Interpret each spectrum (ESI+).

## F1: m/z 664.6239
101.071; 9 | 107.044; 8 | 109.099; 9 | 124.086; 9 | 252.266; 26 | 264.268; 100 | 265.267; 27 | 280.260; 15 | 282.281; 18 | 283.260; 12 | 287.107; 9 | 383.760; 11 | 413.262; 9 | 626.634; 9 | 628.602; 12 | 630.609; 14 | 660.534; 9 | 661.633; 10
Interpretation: Probably Cer 42:2;O3, C42H81NO4, as [M+H]+. Eluted at 731 s.

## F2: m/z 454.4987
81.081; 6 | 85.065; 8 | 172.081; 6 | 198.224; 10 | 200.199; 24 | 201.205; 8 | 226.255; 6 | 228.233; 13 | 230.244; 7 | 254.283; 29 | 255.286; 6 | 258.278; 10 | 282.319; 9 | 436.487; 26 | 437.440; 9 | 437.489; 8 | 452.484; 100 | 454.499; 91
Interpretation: Ion formula probably C30H64NO+. (p = 0.84). Eluted at 738 s.
Annotated peaks: 85.065 C5H9O+ | 200.199 C12H26NO+ | 228.233 C14H30NO+ | 254.283 C17H36N+ | 258.278 C16H36NO+ (C14H28 lost) | 436.487 C30H62N+ (H2O lost) | 454.499 C30H64NO+ precursor

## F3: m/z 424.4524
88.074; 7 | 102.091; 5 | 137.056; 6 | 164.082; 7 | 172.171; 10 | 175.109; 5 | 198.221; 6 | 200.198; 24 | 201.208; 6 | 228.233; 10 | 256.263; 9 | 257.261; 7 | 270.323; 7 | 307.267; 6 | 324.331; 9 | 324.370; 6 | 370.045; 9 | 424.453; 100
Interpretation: Ion formula probably C28H58NO+. This scan alone may not settle the call. Eluted at 779 s.

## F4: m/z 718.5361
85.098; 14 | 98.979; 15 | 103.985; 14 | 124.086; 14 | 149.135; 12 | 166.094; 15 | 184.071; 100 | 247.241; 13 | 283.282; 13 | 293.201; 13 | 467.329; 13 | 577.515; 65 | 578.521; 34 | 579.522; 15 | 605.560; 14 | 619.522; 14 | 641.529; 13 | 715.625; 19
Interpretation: Composition C39H77NO8P+; not identified further. Eluted at 772 s.

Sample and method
Organism listed for the study: Pseudomonas aeruginosa group
MS platform: maXis
Material: sputum culture in artificial CF medium
Setting: pH 6.5
Health: cystic fibrosis
Data set: WinCF pH Experiments
